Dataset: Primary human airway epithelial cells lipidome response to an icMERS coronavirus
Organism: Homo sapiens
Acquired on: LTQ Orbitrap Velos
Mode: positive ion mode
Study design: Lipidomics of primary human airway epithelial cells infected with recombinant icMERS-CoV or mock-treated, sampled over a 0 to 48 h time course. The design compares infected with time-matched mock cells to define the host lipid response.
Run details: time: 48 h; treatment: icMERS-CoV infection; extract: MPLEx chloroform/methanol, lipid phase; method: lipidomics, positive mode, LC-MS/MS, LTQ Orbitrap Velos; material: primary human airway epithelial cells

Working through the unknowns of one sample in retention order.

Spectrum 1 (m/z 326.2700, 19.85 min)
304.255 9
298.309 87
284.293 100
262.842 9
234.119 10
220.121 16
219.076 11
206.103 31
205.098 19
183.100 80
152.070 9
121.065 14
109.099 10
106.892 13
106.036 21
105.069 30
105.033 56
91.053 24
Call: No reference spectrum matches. No formula scored well. Low-mass fragments fit 121.065 C8H9O+, 105.069 C8H9+, 91.053 C7H7+.

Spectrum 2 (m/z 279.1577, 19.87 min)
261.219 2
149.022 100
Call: Ion C16H23O4+, likely [M+H]+ of C16H22O4; structure open. Class: Benzene and substituted derivatives. Confidence 0.99.
Ranked candidates for C16H22O4 [M+H]+: Dibutyl phthalate, CCCCOC(=O)c1ccccc1C(=O)OCCCC (30%) | Diisobutyl phthalate, CC(C)COC(=O)c1ccccc1C(=O)OCC(C)C (7%) | MEHP, CCCCC(CC)COC(=O)c1ccccc1C(=O)O (5%) | other (58%)
Peaks: 149.022 C8H5O3+ (loss of C8H18O)

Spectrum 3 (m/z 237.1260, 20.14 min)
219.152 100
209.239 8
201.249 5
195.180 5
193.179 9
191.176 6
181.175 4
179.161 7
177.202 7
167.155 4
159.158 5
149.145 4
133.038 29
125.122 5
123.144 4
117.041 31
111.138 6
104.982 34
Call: Ion formula C17H17O+; adduct and structure open. This scan alone may not settle the call. Much of the strong signal is not assigned to this ion.

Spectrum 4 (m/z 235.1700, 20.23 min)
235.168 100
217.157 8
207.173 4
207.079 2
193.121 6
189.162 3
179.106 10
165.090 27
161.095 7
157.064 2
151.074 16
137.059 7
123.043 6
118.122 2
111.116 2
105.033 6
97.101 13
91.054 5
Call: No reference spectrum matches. No formula scored well. Low-mass fragments fit 111.116 C8H15+, 97.101 C7H13+, 91.054 C7H7+.

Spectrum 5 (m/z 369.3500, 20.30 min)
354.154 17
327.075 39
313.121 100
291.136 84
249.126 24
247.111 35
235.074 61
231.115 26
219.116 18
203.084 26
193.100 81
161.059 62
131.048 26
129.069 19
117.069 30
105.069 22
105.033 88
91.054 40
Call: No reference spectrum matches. No formula scored well. Low-mass fragments fit 129.069 C10H9+, 117.069 C9H9+, 105.069 C8H9+, 91.054 C7H7+.

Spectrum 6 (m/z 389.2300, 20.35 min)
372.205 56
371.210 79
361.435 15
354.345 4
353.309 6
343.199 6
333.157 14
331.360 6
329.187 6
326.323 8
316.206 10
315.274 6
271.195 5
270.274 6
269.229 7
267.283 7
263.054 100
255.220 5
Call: Ion formula probably C23H33O5+. This scan alone may not settle the call. Much of the strong signal is not assigned to this ion.

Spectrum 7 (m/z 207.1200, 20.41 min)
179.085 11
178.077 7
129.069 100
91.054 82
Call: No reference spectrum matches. Tentative formulas, best first: C13H19S+ 0.25. Low-mass fragments fit 91.054 C7H7+.

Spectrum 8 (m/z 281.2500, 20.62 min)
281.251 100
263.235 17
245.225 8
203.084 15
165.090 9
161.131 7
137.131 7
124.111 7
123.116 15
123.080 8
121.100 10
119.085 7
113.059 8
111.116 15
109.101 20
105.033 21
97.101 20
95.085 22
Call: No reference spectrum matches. No formula scored well.

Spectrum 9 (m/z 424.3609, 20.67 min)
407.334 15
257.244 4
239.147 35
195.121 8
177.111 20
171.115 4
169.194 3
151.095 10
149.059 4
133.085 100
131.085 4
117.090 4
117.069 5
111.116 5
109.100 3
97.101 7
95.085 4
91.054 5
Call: [M+NH4]+ of C22H46O6; probably Laureth-5, CCCCCCCCCCCCOCCOCCOCCOCCOCCO or a near isomer. Class: Organooxygen compounds. Confidence 0.75.
Ranked candidates for C22H46O6 [M+NH4]+: Laureth-5, CCCCCCCCCCCCOCCOCCOCCOCCOCCO (75%) | other (25%)
Peaks: 407.334 C22H47O6+ (loss of NH3) | 239.147 C10H23O6+ (loss of C12H27N) | 195.121 C8H19O5+ | 151.095 C6H15O4+ | 131.085 C10H11+ | 117.090 C6H13O2+ | 117.069 C9H9+ | 111.116 C8H15+ | 97.101 C7H13+ | 95.085 C7H11+ | 91.054 C7H7+

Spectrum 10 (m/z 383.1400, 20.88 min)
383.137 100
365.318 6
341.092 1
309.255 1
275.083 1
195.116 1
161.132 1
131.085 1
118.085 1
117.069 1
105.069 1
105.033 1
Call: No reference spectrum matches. No formula scored well. Low-mass fragments fit 161.132 C12H17+, 131.085 C10H11+, 118.085 C5H12NO2+, 117.069 C9H9+, 105.069 C8H9+.

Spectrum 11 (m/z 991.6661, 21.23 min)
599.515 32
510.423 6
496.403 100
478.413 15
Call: Ion formula C48H101N2O14P2+; adduct and structure open. This scan alone may not settle the call. Confidence 0.96.
Peaks: 510.423 C27H61NO5P+

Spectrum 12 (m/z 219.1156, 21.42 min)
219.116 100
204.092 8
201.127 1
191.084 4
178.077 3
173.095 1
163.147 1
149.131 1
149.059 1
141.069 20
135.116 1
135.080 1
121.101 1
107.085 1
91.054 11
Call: Ion formula probably C17H15+. The call may need more than this one scan. Confidence 0.83.
Peaks: 219.116 precursor | 204.092 C16H12+• | 191.084 C15H11+ (loss of C2H4) | 178.077 C14H10+• | 141.069 C11H9+ (loss of C6H6) | 91.054 C7H7+ (loss of C10H8)

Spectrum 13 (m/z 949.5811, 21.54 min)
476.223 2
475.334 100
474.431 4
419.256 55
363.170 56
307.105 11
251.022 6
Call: Ion formula probably C56H87O8P2+. This scan alone may not settle the call. Confidence 0.74.
Ranked candidates for C28H43O4P [2M+H]+: bis(2,4-ditert-butylphenyl) hydrogen phosphate, CC(C)(C)c1ccc(OP(=O)(O)Oc2ccc(C(C)(C)C)cc2C(C)(C)C)c(C(C)(C)C)c1 (29%) | bis(2,6-ditert-butylphenyl) hydrogen phosphate, CC(C)(C)c1cccc(C(C)(C)C)c1OP(=O)(O)Oc1c(C(C)(C)C)cccc1C(C)(C)C (3%) | other (68%)
Peaks: 419.256 C28H35O3+ | 363.170 C20H28O4P+ | 307.105 C9H25O7P2+ | 251.022 C8H13O5P2+

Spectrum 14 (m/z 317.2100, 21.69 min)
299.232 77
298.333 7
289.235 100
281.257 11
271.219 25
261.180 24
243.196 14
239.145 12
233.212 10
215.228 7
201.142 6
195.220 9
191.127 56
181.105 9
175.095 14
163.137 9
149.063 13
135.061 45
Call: Ion formula C20H29O3+; adduct and structure open. This scan alone may not settle the call. Much of the strong signal is not assigned to this ion.

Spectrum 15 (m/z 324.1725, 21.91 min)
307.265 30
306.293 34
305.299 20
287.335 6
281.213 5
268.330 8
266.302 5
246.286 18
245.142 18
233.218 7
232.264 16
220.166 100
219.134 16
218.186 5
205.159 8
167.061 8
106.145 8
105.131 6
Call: Ion formula C24H22N+; adduct and structure open. This scan alone may not settle the call. Much of the strong signal is not assigned to this ion.

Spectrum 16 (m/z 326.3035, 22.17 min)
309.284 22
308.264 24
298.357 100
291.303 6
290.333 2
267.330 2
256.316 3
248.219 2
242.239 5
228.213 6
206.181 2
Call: Ion formula C20H40NO2+; adduct and structure open. Much of the strong signal is not assigned to this ion.

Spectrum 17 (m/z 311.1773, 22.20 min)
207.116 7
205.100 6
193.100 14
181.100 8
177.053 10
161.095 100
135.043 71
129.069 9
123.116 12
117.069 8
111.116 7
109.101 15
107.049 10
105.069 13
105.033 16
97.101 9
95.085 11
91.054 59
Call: Ion formula probably C24H23+. Another ion of the same compound would help confirm this. Much of the strong signal is not assigned to this ion.

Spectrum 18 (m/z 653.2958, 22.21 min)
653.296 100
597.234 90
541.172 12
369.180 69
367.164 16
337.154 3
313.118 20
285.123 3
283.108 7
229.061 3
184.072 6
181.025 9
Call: Ion formula probably C33H51O9P2+. Confidence 0.58.
Peaks: 653.296 precursor | 597.234 C29H43O9P2+ (loss of C4H8) | 541.172 C25H35O9P2+ (loss of C8H16) | 369.180 C19H30O5P+ | 313.118 C15H22O5P+ | 283.108 C14H20O4P+ | 181.025 C5H10O5P+

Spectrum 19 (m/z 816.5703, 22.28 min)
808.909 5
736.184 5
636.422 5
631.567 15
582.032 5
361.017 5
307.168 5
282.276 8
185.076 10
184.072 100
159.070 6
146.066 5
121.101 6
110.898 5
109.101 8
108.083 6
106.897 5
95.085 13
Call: Ion formula probably C44H83NO10P+. The call may need more than this one scan. Confidence 0.69.
Peaks: 636.422 C32H63NO9P+ (loss of C12H20O) | 307.168 C21H23O2+ | 184.072 C5H15NO4P+ | 121.101 C9H13+ | 109.101 C8H13+ | 95.085 C7H11+

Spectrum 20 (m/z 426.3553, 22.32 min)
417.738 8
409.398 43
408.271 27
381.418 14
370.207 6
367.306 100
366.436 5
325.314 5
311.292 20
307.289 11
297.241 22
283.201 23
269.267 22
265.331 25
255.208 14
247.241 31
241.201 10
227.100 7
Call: Ion formula probably C25H48NO4+.

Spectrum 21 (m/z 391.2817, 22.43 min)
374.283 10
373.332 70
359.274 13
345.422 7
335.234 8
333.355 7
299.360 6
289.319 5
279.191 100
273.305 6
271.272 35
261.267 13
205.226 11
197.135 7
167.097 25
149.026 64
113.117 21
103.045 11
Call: Ion formula probably C24H39O4+. Much of the strong signal is not assigned to this ion.

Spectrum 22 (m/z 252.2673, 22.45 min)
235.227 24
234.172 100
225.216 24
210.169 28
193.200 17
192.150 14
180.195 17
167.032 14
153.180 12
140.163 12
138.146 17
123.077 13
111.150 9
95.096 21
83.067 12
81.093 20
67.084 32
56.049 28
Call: Ion formula probably C17H34N+. Much of the strong signal is not assigned to this ion.

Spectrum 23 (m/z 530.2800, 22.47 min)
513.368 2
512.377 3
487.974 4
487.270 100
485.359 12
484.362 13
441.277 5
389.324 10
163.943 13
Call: Ion formula C24H46NNaO8P+; adduct and structure open. This scan alone may not settle the call.

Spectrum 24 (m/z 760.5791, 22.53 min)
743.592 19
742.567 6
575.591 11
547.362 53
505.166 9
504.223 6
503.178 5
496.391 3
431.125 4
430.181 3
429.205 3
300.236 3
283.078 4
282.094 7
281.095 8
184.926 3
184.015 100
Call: Ion formula probably C42H83NO8P+. Confidence 0.80.
Peaks: 742.567 C42H81NO7P+ (loss of H2O) | 184.015 C7H7NO3P+

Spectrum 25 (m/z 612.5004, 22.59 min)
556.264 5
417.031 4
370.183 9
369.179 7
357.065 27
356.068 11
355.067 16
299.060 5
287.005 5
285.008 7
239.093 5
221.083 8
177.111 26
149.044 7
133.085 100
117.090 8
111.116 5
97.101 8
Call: [M+NH4]+ of C32H66O9; a weak lead is CCCCCCCCCCCCCCCCOCCOCCOCCOCCOCCOCCOCCOCCO or something close to it. Confidence 0.51.
Ranked candidates for C32H66O9 [M+NH4]+: CCCCCCCCCCCCCCCCOCCOCCOCCOCCOCCOCCOCCOCCO (29%) | CCCCCCCCCCCCCCCCC(O)COCCOCCOCCOCCOCCOCCOCCO (3%) | other (68%)
Peaks: 149.044 C5H9O5+ | 117.090 C6H13O2+ | 111.116 C8H15+ | 97.101 C7H13+
